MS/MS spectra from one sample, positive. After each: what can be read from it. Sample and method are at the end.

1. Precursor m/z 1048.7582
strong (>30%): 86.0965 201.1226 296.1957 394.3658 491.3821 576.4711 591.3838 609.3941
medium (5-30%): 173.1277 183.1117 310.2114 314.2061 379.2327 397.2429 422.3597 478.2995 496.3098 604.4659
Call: Low-mass fragments fit 86.0965 C5H12N+. No confident formula. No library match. Retention time: 24.0 min.

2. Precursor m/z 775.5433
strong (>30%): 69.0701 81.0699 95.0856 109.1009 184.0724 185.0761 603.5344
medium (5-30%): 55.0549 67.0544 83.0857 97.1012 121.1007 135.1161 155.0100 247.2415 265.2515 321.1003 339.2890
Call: Low-mass fragments fit 135.1161 C10H15+, 121.1007 C9H13+, 109.1009 C8H13+, 97.1012 C7H13+, 95.0856 C7H11+, 83.0857 C6H11+, 81.0699 C6H9+, 69.0701 C5H9+, 67.0544 C5H7+. No confident formula. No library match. Retention time: 24.1 min.

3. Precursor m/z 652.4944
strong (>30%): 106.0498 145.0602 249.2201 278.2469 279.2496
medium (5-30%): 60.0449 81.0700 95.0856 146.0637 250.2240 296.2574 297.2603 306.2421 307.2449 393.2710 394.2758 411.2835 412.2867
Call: Ion C37H67N2O7+, likely [M+H]+ of C37H66N2O7; structure open. Likely class: Carboxylic acids and derivatives. What was isolated is the M+1 isotope of that ion. Retention time: 24.0 min.

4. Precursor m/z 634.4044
strong (>30%): 109.1011 [C8H13+] 145.0601 184.0726 [C5H15NO4P+] 493.3862
medium (5-30%): 67.0547 [C5H7+] 69.0702 [C5H9+] 81.0701 [C6H9+] 83.0857 [C6H11+] 85.0647 [C5H9O+] 95.0856 [C7H11+] 97.1012 [C7H13+] 121.1009 [C9H13+] 123.1165 [C9H15+] 135.1164 [C10H15+] 146.0636 165.1269 [C11H17O+] 173.1167 [C9H17O3+] 237.2191
Call: Ion formula C32H61NO9P+; adduct and structure open. Likely class: Glycerophospholipids. Retention time: 24.3 min.

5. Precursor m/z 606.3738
strong (>30%): 109.1011 [C8H13+] 334.2390 465.3557 [C28H49O5+]
medium (5-30%): 67.0546 [C5H7+] 69.0702 [C5H9+] 81.0700 [C6H9+] 83.0858 [C6H11+] 95.0856 [C7H11+] 97.1009 [C7H13+] 121.1009 [C9H13+] 124.0060 135.1161 [C10H15+] 155.1059 [C9H15O2+] 173.1170 [C9H17O3+] 184.0721 [C9H12O4+•] 237.2205 [C16H29O+] 311.2570 [C19H35O3+] 352.2493 [C20H34NO4+]
Call: Ion formula probably C30H57NO9P+. Retention time: 24.1 min.

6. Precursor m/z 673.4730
strong (>30%): 673.4730 [C37H66N2NaO7+ (precursor)]
medium (5-30%): 66.9278 128.0315 [C3H7NNaO3+] 433.2653 [C22H38N2NaO5+] 586.4419 [C34H61NNaO5+ loss of C3H5NO2] 655.4658 [C37H64N2NaO6+ loss of H2O]
weak (<5%): 89.0601 97.8688 133.0854 155.0105 183.0427 266.2463 297.1688 [C16H25O5+] 346.2344 [C19H33NNaO3+] 415.2567 [C22H36N2NaO4+] 540.4395 568.4299 611.4707
Call: Ion C37H66N2NaO7+, likely [M+Na]+ of C37H66N2O7; structure open. Likely class: Carboxylic acids and derivatives. Another ion of the same compound would help confirm this. Retention time: 24.1 min.

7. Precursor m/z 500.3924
strong (>30%): 109.1010 [C8H13+] 173.1164 [C9H17O3+] 229.1427 [C12H21O4+] 311.2566 [C19H35O3+]
medium (5-30%): 67.0546 [C5H7+] 95.0855 [C7H11+] 155.1058 [C9H15O2+] 465.3553 [C28H49O5+ loss of H2O + NH3]
weak (<5%): 81.0700 83.0857 111.0799 121.1008 [C9H13+] 135.1163 149.1322 237.2211 285.8878 350.8407 363.0753
Call: Ion C28H54NO6+, likely [M+NH4]+ of C28H50O6; structure open. Likely class: Glycerolipids. Retention time: 24.2 min.

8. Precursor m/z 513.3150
strong (>30%): 145.0603 [C5H9N2O3+] 249.2206 [C17H29O+] 278.2472 [C18H32NO+] 306.2424 [C19H32NO2+]
medium (5-30%): 50.9748 64.9027 67.9053 67.9105 83.0859 [C6H11+] 95.0857 [C7H11+] 106.0498 [C3H8NO3+] 188.9941 369.8513 373.8997 393.2751 [C22H37N2O4+] 401.2245 457.2847
Call: Ion C26H45N2O8+, likely [M+H]+ of C26H44N2O8; structure open. Retention time: 24.0 min.

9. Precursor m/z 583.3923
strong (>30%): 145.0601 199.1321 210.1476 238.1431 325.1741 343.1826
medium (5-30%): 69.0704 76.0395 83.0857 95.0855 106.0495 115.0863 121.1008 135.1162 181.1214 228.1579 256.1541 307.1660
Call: Low-mass fragments fit 145.0601 C5H9N2O3+, 135.1162 C10H15+, 121.1008 C9H13+, 115.0863 C5H11N2O+, 106.0495 C3H8NO3+, 95.0855 C7H11+, 83.0857 C6H11+, 76.0395 C2H6NO2+, 69.0704 C5H9+. No confident formula. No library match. Retention time: 24.2 min.

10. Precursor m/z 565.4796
strong (>30%): 69.0704 [C5H9+] 81.0702 [C6H9+] 83.0857 [C6H11+] 95.0856 [C7H11+] 97.1011 [C7H13+] 145.0602 282.2778 310.3088 311.2565 [C19H35O3+]
medium (5-30%): 57.0703 [C4H9+] 71.0858 [C5H11+] 109.1009 [C8H13+] 121.1006 [C9H13+] 135.1163 [C10H15+] 281.2947 309.3238 325.1748 327.3351
Call: Ion formula C35H65O5+; adduct and structure open. Likely class: Glycerolipids. Retention time: 24.1 min.

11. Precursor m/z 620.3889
strong (>30%): 109.1011 [C8H13+] 184.0726 [C5H15NO4P+] 479.3712 [C29H51O5+]
medium (5-30%): 57.0705 [C4H9+] 67.0547 [C5H7+] 69.0703 [C5H9+] 81.0701 [C6H9+] 83.0857 [C6H11+] 89.0599 95.0856 [C7H11+] 135.1163 [C10H15+] 155.1069 [C9H15O2+] 173.1168 [C9H17O3+] 180.1374 [C11H18NO+] 251.2357 [C17H31O+] 334.2400 336.2389 [C16H34NO6+] 352.2506
Call: Ion formula probably C31H59NO9P+. Retention time: 24.3 min.

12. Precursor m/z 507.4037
strong (>30%): 57.0704 [C4H9+] 67.0546 [C5H7+] 69.0703 [C5H9+] 71.0859 [C5H11+] 81.0701 [C6H9+] 83.0857 [C6H11+] 85.1013 [C6H13+] 93.0699 [C7H9+] 95.0854 [C7H11+] 97.1011 [C7H13+] 109.1011 [C8H13+] 123.1164 [C9H15+] 149.1316 [C11H17+]
medium (5-30%): 107.0854 [C8H11+] 121.1009 [C9H13+] 135.1163 [C10H15+] 195.0980 195.1378 [C12H19O2+]
Call: Ion formula probably C31H55O5+. Retention time: 24.1 min.

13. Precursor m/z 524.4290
strong (>30%): 57.0704 [C4H9+] 69.0703 [C5H9+] 76.0396 [C2H6NO2+] 95.0854 [C7H11+] 109.1009 [C8H13+]
medium (5-30%): 67.0546 [C5H7+] 71.0859 [C5H11+] 81.0701 [C6H9+] 83.0856 [C6H11+] 85.1012 [C6H13+] 96.0888 97.1011 [C7H13+] 121.1009 [C9H13+] 123.1163 [C9H15+] 135.1166 [C10H15+] 209.1893 [C14H25O+] 284.2200 383.2793 [C22H39O5+]
Call: Ion C31H58NO5+, likely [M+H]+ of C31H57NO5; structure open. Likely class: Carboxylic acids and derivatives. Retention time: 24.1 min.
Structure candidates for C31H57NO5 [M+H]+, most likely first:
- CCCCC=CCCCCCCCC(=O)OC(CCCCCCC)CCCCCCC(=O)NCC(=O)O: 0.22
- CCCCCC=CCCCCCCCC(=O)OC(CCCCCC)CCCCCCC(=O)NCC(=O)O: 0.09
- 2-[8-[(Z)-tridec-9-enoyl]oxyhexadecanoylamino]acetic acid, CCCC=CCCCCCCCC(=O)OC(CCCCCCCC)CCCCCCC(=O)NCC(=O)O: 0.04
- not listed: 0.65

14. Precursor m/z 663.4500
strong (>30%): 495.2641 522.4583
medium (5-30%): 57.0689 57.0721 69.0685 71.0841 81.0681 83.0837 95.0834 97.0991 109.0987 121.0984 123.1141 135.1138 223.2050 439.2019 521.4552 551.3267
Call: Ion formula C42H64O4P+; adduct and structure open. A better scan would help confirm this. Some main peaks are unassigned, so the spectrum may be mixed. Retention time: 24.3 min.

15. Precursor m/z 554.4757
strong (>30%): 76.0396 [C2H6NO2+] 312.2523 [C18H34NO3+]
medium (5-30%): 67.0546 [C5H7+] 69.0703 [C5H9+] 81.0700 [C6H9+] 83.0856 [C6H11+] 97.1010 [C7H13+] 109.1010 [C8H13+] 121.1006 [C9H13+] 123.1165 [C9H15+] 135.1162 [C10H15+] 163.1479 [C12H19+] 219.2095 [C16H27+] 237.2207 [C16H29O+]
weak (<5%): 57.0703 95.0854 137.1320 149.1321
Call: [M+H]+ of C33H63NO5; a weak lead is CC(C)CCCCCCCCCCCC(=O)OC(CCCCCCCCCCC(C)C)CC(=O)NCC(=O)O or something close to it. Likely class: Carboxylic acids and derivatives. Retention time: 24.2 min.
Structure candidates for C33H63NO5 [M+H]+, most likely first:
- Topostin B-553, CCCCCCCCCCCCCC(CC(=O)NCC(=O)O)OC(=O)CCCCCCCCCCCC(C)C: 0.15
- CC(C)CCCCCCCCCCCC(=O)OC(CCCCCCCCCCC(C)C)CC(=O)NCC(=O)O: 0.12
- not listed: 0.73

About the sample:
Organism: Polaribacter dokdonensis
Instrument: Q Exactive Plus
Preparation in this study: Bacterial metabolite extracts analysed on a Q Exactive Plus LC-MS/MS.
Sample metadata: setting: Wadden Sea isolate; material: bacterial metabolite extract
Title: microbeMASST submission MPI Bremen
Accession: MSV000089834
